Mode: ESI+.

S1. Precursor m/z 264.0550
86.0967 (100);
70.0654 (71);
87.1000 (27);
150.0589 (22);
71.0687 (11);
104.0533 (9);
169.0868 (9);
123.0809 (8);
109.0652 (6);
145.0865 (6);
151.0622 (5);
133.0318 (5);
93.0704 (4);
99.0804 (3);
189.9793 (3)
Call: Tentative formulas, best first: C9H14NO6S+ (score 0.80, explains 77%). Top candidate: [M+H]+ of C9H13NO6S. Assuming C9H14NO6S+: assigned ions: 169.0868 C9H13O3+, 150.0589 C5H12NO2S+, 145.0865 C7H13O3+, 133.0318 C5H9O2S+, 123.0809 C8H11O+, 109.0652 C7H9O+, 104.0533 C4H10NS+, 86.0967 C5H12N+, 70.0654 C4H8N+. Observed at 208 s.

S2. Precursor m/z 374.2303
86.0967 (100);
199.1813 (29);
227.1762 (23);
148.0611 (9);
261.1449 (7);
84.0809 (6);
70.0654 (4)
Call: [M+H]+ of C17H31N3O6; a weak lead is Ile-Ile-Glu, CCC(C)C(N)C(=O)NC(C(=O)NC(CCC(=O)O)C(=O)O)C(C)CC or something close to it. Estimated probability 0.51. Observed at 209 s.
Peak assignments: 70.0654 = C4H8N+; 84.0809 = C5H10N+; 86.0967 = C5H12N+; 148.0611 = C5H10NO4+; 199.1813 = C11H23N2O+; 227.1762 = C12H23N2O2+; 261.1449 = C11H21N2O5+
Possible structures for C17H31N3O6 [M+H]+ (probability): 0.17 Ile-Ile-Glu, CCC(C)C(N)C(=O)NC(C(=O)NC(CCC(=O)O)C(=O)O)C(C)CC; 0.10 Leu-Leu-Glu, CC(C)CC(N)C(=O)NC(CC(C)C)C(=O)NC(CCC(=O)O)C(=O)O; 0.07 Ile-Leu-Glu, CCC(C)C(N)C(=O)NC(CC(C)C)C(=O)NC(CCC(=O)O)C(=O)O; 0.05 Leu-Ile-Glu, CCC(C)C(NC(=O)C(N)CC(C)C)C(=O)NC(CCC(=O)O)C(=O)O; 0.61 none of these

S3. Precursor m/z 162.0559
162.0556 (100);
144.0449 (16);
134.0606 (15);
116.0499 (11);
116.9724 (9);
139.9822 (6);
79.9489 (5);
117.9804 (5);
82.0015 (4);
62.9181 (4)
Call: Likely formula C9H7NO2 ([M+H]+, ion C9H8NO2+). A better scan would help confirm this. Estimated probability 0.91. Observed at 209 s.
Peak assignments: 116.0499 = C8H6N+; 134.0606 = C8H8NO+; 144.0449 = C9H6NO+; 162.0556 = C9H8NO2+ precursor
Possible structures for C9H7NO2 [M+H]+ (probability): 0.42 2,8-Quinolinediol, O=c1ccc2cccc(O)c2[nH]1; 0.07 3-(hydroxymethyl)indol-2-one, O=C1N=c2ccccc2=C1CO; 0.06 3-hydroxy-1H-quinolin-2-one, O=c1[nH]c2ccccc2cc1O; 0.45 none of these

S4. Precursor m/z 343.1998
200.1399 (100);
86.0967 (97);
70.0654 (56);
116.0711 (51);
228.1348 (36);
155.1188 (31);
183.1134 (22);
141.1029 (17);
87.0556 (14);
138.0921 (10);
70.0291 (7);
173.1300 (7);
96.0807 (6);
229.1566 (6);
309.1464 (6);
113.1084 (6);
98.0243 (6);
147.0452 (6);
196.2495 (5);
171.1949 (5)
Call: [M+H]+ of C15H26N4O5; a weak lead is Asn-Leu-Pro, CC(C)CC(NC(=O)C(N)CC(N)=O)C(=O)N1CCCC1C(=O)O or something close to it. Likely class: Carboxylic acids and derivatives. Estimated probability 0.52. Observed at 211 s.
Peak assignments: 70.0291 = C3H4NO+; 70.0654 = C4H8N+; 86.0967 = C5H12N+; 87.0556 = C3H7N2O+; 96.0807 = C6H10N+; 98.0243 = C4H4NO2+; 113.1084 = C6H13N2+; 116.0711 = C5H10NO2+; 138.0921 = C8H12NO+; 141.1029 = C7H13N2O+; 147.0452 = C9H7O2+; 155.1188 = C8H15N2O+; 173.1300 = C8H17N2O2+; 183.1134 = C9H15N2O2+; 200.1399 = C9H18N3O2+; 228.1348 = C10H18N3O3+; 229.1566 = C11H21N2O3+
Possible structures for C15H26N4O5 [M+H]+ (probability): 0.27 Asn-Ile-Pro, CCC(C)C(NC(=O)C(N)CC(N)=O)C(=O)N1CCCC1C(=O)O; 0.09 Asn-Leu-Pro, CC(C)CC(NC(=O)C(N)CC(N)=O)C(=O)N1CCCC1C(=O)O; 0.64 none of these

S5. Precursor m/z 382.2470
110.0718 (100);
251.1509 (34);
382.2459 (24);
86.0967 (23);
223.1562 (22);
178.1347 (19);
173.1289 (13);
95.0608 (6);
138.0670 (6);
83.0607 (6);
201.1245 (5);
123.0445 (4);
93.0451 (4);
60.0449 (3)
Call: [M+H]+ of C18H31N5O4; a weak lead is CCC(C)C(NC(=O)C(Cc1cnc[nH]1)NC(=O)C(N)CC(C)C)C(=O)O or something close to it. Estimated probability 0.52. Observed at 213 s.
Peak assignments: 83.0607 = C4H7N2+; 86.0967 = C5H12N+; 95.0608 = C5H7N2+; 110.0718 = C5H8N3+; 123.0445 = C7H7O2+; 138.0670 = C6H8N3O+; 173.1289 = C8H17N2O2+; 178.1347 = C10H16N3+; 201.1245 = C9H17N2O3+; 223.1562 = C11H19N4O+; 251.1509 = C12H19N4O2+; 382.2459 = C18H32N5O4+ precursor

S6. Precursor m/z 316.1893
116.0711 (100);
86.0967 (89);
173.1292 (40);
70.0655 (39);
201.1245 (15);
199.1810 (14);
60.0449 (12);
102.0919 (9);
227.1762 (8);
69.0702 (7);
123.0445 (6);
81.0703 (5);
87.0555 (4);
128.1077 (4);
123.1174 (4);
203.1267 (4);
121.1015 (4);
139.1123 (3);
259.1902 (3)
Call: [M+H]+ of C14H25N3O5; a weak lead is Leu-Ser-Pro, CC(C)CC(N)C(=O)NC(CO)C(=O)N1CCCC1C(=O)O or something close to it. Estimated probability 0.51. Observed at 213 s.
Peak assignments: 60.0449 = C2H6NO+; 69.0702 = C5H9+; 70.0655 = C4H8N+; 81.0703 = C6H9+; 86.0967 = C5H12N+; 87.0555 = C3H7N2O+; 102.0919 = C5H12NO+; 116.0711 = C5H10NO2+; 123.0445 = C7H7O2+; 128.1077 = C7H14NO+; 173.1292 = C8H17N2O2+; 199.1810 = C11H23N2O+; 201.1245 = C9H17N2O3+; 227.1762 = C12H23N2O2+
Possible structures for C14H25N3O5 [M+H]+ (probability): 0.05 Ser-Ile-Pro, CCC(C)C(NC(=O)C(N)CO)C(=O)N1CCCC1C(=O)O; 0.04 Ser-Leu-Pro, CC(C)CC(NC(=O)C(N)CO)C(=O)N1CCCC1C(=O)O; 0.03 Leu-Ser-Pro, CC(C)CC(N)C(=O)NC(CO)C(=O)N1CCCC1C(=O)O; 0.88 none of these

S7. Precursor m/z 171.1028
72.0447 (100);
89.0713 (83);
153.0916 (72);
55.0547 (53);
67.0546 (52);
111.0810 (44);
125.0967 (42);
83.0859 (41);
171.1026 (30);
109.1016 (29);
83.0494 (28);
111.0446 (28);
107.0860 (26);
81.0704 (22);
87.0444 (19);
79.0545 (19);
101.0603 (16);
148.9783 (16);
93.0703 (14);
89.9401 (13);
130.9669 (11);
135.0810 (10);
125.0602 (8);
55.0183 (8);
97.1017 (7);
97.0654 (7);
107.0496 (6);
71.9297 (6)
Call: Likely formula C9H14O3 ([M+H]+, ion C9H15O3+). Estimated probability 0.79. Observed at 214 s.
Peak assignments: 55.0183 = C3H3O+; 55.0547 = C4H7+; 67.0546 = C5H7+; 79.0545 = C6H7+; 81.0704 = C6H9+; 83.0494 = C5H7O+; 83.0859 = C6H11+; 87.0444 = C4H7O2+; 93.0703 = C7H9+; 97.0654 = C6H9O+; 97.1017 = C7H13+; 101.0603 = C5H9O2+; 107.0496 = C7H7O+; 107.0860 = C8H11+; 109.1016 = C8H13+; 111.0446 = C6H7O2+; 111.0810 = C7H11O+; 125.0602 = C7H9O2+; 125.0967 = C8H13O+; 135.0810 = C9H11O+; 153.0916 = C9H13O2+; 171.1026 = C9H15O3+ precursor

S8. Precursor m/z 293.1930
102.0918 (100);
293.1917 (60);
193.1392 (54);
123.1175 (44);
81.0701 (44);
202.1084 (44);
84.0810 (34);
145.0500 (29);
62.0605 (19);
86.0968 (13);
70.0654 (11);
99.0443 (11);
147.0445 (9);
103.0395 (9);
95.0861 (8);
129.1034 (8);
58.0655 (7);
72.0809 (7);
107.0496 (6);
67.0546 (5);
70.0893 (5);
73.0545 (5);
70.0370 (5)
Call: By mass alone: 123.1175 C9H15+, 107.0496 C7H7O+, 95.0861 C7H11+, 86.0968 C5H12N+, 84.0810 C5H10N+, 81.0701 C6H9+, 72.0809 C4H10N+, 70.0654 C4H8N+, 67.0546 C5H7+, 62.0605 C2H8NO+, 58.0655 C3H8N+. Possible markers: 84.0810 (lysine or pipecolate immonium). Observed at 215 s.

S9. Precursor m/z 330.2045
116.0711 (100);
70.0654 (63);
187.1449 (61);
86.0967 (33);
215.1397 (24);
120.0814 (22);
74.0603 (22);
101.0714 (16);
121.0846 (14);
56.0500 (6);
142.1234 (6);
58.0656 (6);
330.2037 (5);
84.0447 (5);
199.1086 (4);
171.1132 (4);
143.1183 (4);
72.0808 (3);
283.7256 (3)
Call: Likely formula C15H27N3O5 ([M+H]+, ion C15H28N3O5+). Estimated probability 0.97. Observed at 216 s.
Peak assignments: 56.0500 = C3H6N+; 58.0656 = C3H8N+; 70.0654 = C4H8N+; 74.0603 = C3H8NO+; 84.0447 = C4H6NO+; 86.0967 = C5H12N+; 101.0714 = C4H9N2O+; 116.0711 = C5H10NO2+; 120.0814 = C8H10N+; 142.1234 = C8H16NO+; 187.1449 = C9H19N2O2+; 199.1086 = C9H15N2O3+; 215.1397 = C10H19N2O3+; 330.2037 = C15H28N3O5+ precursor
Possible structures for C15H27N3O5 [M+H]+ (probability): 0.17 Thr-Ile-Pro, CCC(C)C(NC(=O)C(N)C(C)O)C(=O)N1CCCC1C(=O)O; 0.09 Thr-Leu-Pro, CC(C)CC(NC(=O)C(N)C(C)O)C(=O)N1CCCC1C(=O)O; 0.74 none of these

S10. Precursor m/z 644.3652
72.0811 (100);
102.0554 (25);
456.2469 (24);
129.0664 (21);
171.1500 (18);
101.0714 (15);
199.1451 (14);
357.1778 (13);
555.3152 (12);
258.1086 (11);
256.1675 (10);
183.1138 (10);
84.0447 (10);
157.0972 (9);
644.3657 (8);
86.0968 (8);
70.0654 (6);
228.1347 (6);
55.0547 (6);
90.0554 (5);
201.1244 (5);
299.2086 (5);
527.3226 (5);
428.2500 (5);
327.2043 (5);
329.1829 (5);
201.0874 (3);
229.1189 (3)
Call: Likely formula C28H49N7O10 ([M+H]+, ion C28H50N7O10+). Estimated probability 0.90. Observed at 216 s.
Peak assignments: 55.0547 = C4H7+; 70.0654 = C4H8N+; 72.0811 = C4H10N+; 84.0447 = C4H6NO+; 86.0968 = C5H12N+; 90.0554 = C3H8NO2+; 101.0714 = C4H9N2O+; 102.0554 = C4H8NO2+; 129.0664 = C5H9N2O2+; 157.0972 = C7H13N2O2+; 171.1500 = C9H19N2O+; 183.1138 = C9H15N2O2+; 199.1451 = C10H19N2O2+; 201.1244 = C9H17N2O3+; 228.1347 = C10H18N3O3+; 256.1675 = C12H22N3O3+; 258.1086 = C10H16N3O5+; 299.2086 = C14H27N4O3+; 327.2043 = C15H27N4O4+; 456.2469 = C20H34N5O7+; 527.3226 = C24H43N6O7+; 555.3152 = C25H43N6O8+; 644.3657 = C28H50N7O10+ precursor
Possible structures for C28H49N7O10 [M+H]+ (probability): 0.10 CC(NC(=O)C(NC(=O)C(CCC(=O)O)NC(=O)C(C)NC(=O)CNC(=O)C(NC(=O)C(N)C(C)C)C(C)C)C(C)C)C(=O)O (in silico); 0.90 none of these

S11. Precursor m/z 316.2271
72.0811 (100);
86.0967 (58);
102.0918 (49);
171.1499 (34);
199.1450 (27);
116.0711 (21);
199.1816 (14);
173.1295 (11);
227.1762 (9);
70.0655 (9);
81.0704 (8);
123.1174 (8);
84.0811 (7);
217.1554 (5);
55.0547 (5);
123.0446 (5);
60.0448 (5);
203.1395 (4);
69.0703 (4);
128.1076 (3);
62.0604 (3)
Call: By mass alone: 123.1174 C9H15+, 116.0711 C5H10NO2+, 102.0918 C5H12NO+, 86.0967 C5H12N+, 84.0811 C5H10N+, 81.0704 C6H9+, 72.0811 C4H10N+, 70.0655 C4H8N+. Possible markers: 86.0967 (leucine or isoleucine immonium). Observed at 217 s.

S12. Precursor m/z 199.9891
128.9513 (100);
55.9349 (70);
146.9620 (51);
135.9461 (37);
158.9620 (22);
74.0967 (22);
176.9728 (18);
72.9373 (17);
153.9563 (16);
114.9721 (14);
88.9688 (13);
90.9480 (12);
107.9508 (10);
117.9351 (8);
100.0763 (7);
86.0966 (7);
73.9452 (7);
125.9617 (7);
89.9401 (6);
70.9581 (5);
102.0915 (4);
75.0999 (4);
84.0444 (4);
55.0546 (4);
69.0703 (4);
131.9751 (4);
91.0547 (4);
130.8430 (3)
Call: Reads as inorganic or metal-containing ion. Estimated probability 0.80. Observed at 219 s.

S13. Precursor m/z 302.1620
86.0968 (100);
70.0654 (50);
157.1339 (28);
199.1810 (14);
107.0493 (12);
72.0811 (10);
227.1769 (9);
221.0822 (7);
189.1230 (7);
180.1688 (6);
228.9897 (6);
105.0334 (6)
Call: By mass alone: 86.0968 C5H12N+, 72.0811 C4H10N+, 70.0654 C4H8N+. Possible markers: 86.0968 (leucine or isoleucine immonium), 70.0654 (proline immonium). Tentative formulas, best first: C14H24NO6+ (score 0.20, explains 60%). Observed at 220 s.

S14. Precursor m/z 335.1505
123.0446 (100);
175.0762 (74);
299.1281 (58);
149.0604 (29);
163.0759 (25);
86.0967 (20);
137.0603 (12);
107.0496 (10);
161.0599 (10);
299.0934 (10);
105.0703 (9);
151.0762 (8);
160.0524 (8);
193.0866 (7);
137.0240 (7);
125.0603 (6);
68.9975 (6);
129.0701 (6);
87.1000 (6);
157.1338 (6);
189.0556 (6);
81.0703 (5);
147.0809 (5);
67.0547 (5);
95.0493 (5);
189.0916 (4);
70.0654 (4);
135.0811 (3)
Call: Mass differences fit 2 H2O to 299.1281. By mass alone: 129.0701 C10H9+, 125.0603 C7H9O2+, 123.0446 C7H7O2+, 107.0496 C7H7O+, 105.0703 C8H9+, 86.0967 C5H12N+, 81.0703 C6H9+. Possible markers: 86.0967 (leucine or isoleucine immonium). Observed at 222 s.

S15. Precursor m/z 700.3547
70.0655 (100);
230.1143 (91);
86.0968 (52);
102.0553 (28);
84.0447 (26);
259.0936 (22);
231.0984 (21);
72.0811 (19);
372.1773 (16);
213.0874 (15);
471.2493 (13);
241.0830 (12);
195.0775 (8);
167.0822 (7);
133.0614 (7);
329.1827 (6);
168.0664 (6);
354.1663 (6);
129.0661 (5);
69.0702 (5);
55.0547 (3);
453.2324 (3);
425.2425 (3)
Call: [M+H]+ of C30H49N7O12; a weak lead is CCC(C)C(NC(=O)C(CCC(=O)O)NC(=O)C(N)CCC(=O)O)C(=O)NC(C(=O)N1CCCC1C(=O)NC(CC(N)=O)C(=O)O)C(C)C or something close to it. Estimated probability 0.54. Observed at 222 s.
Peak assignments: 69.0702 = C5H9+; 70.0655 = C4H8N+; 72.0811 = C4H10N+; 84.0447 = C4H6NO+; 86.0968 = C5H12N+; 102.0553 = C4H8NO2+; 129.0661 = C5H9N2O2+; 133.0614 = C4H9N2O3+; 167.0822 = C8H11N2O2+; 168.0664 = C8H10NO3+; 195.0775 = C9H11N2O3+; 213.0874 = C9H13N2O4+; 230.1143 = C9H16N3O4+; 231.0984 = C9H15N2O5+; 354.1663 = C16H24N3O6+
Possible structures for C30H49N7O12 [M+H]+ (probability): 0.54 CCC(C)C(NC(=O)C(CCC(=O)O)NC(=O)C(N)CCC(=O)O)C(=O)NC(C(=O)N1CCCC1C(=O)NC(CC(N)=O)C(=O)O)C(C)C; 0.46 none of these

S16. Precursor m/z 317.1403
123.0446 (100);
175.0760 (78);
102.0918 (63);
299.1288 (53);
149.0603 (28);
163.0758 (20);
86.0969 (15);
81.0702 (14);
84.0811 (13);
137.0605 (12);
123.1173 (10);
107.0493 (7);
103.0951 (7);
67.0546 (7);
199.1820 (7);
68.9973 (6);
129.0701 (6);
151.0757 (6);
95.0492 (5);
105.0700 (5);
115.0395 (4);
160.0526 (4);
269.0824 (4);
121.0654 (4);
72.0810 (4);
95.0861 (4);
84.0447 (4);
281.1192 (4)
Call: Mass differences fit H2O to 299.1288. By mass alone: 129.0701 C10H9+, 123.1173 C9H15+, 123.0446 C7H7O2+, 102.0918 C5H12NO+, 86.0969 C5H12N+, 84.0811 C5H10N+, 81.0702 C6H9+, 67.0546 C5H7+. Possible markers: 86.0969 (leucine or isoleucine immonium). Tentative formulas, best first: C15H23N2NaO2P+ (score 0.19, explains 97%). Observed at 223 s.

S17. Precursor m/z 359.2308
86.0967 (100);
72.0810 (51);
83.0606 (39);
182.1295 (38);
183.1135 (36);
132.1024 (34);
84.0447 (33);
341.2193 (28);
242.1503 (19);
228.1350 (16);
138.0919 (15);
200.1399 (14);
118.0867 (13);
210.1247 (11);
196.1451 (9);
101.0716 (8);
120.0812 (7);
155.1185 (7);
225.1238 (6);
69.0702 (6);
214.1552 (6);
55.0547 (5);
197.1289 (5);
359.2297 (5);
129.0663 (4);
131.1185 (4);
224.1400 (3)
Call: [M+H]+ of C16H30N4O5; a weak lead is Gln-Val-Leu, CC(C)CC(NC(=O)C(NC(=O)C(N)CCC(N)=O)C(C)C)C(=O)O or something close to it. Estimated probability 0.52. Observed at 223 s.
Peak assignments: 55.0547 = C4H7+; 69.0702 = C5H9+; 72.0810 = C4H10N+; 83.0606 = C4H7N2+; 84.0447 = C4H6NO+; 86.0967 = C5H12N+; 101.0716 = C4H9N2O+; 118.0867 = C5H12NO2+; 120.0812 = C8H10N+; 129.0663 = C5H9N2O2+; 131.1185 = C6H15N2O+; 132.1024 = C6H14NO2+; 138.0919 = C8H12NO+; 155.1185 = C8H15N2O+; 182.1295 = C9H16N3O+; 183.1135 = C9H15N2O2+; 196.1451 = C10H18N3O+; 197.1289 = C10H17N2O2+; 200.1399 = C9H18N3O2+; 210.1247 = C10H16N3O2+; 214.1552 = C10H20N3O2+; 225.1238 = C11H17N2O3+; 228.1350 = C10H18N3O3+; 242.1503 = C11H20N3O3+; 341.2193 = C16H29N4O4+; 359.2297 = C16H31N4O5+ precursor
Possible structures for C16H30N4O5 [M+H]+ (probability): 0.26 Gln-Val-Leu, CC(C)CC(NC(=O)C(NC(=O)C(N)CCC(N)=O)C(C)C)C(=O)O; 0.07 Gln-Val-Ile, CCC(C)C(NC(=O)C(NC(=O)C(N)CCC(N)=O)C(C)C)C(=O)O; 0.67 none of these

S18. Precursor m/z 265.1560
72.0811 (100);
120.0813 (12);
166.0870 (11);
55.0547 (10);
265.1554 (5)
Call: [M+H]+ of C14H20N2O3; probably Valylphenylalanine, CC(C)C(N)C(=O)NC(Cc1ccccc1)C(=O)O or a near isomer. Likely class: Carboxylic acids and derivatives. Estimated probability 0.77. Observed at 224 s.
Peak assignments: 55.0547 = C4H7+; 72.0811 = C4H10N+; 120.0813 = C8H10N+; 166.0870 = C9H12NO2+; 265.1554 = C14H21N2O3+ precursor
Possible structures for C14H20N2O3 [M+H]+ (probability): 0.77 Valylphenylalanine, CC(C)C(N)C(=O)NC(Cc1ccccc1)C(=O)O; 0.23 none of these

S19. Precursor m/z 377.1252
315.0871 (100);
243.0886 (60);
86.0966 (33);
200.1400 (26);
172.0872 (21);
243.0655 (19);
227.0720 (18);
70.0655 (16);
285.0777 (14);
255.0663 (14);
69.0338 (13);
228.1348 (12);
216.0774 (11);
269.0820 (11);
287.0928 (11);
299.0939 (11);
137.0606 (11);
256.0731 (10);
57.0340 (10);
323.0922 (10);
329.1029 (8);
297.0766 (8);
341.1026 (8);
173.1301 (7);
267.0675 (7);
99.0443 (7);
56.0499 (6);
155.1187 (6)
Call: By mass alone: 172.0872 C10H10N3+, 155.1187 C8H15N2O+, 86.0966 C5H12N+, 70.0655 C4H8N+, 69.0338 C4H5O+, 57.0340 C3H5O+, 56.0499 C3H6N+. Possible markers: 86.0966 (leucine or isoleucine immonium), 70.0655 (proline immonium). Observed at 226 s.

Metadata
Sample origin: Mus musculus
MS platform: Q Exactive
Title: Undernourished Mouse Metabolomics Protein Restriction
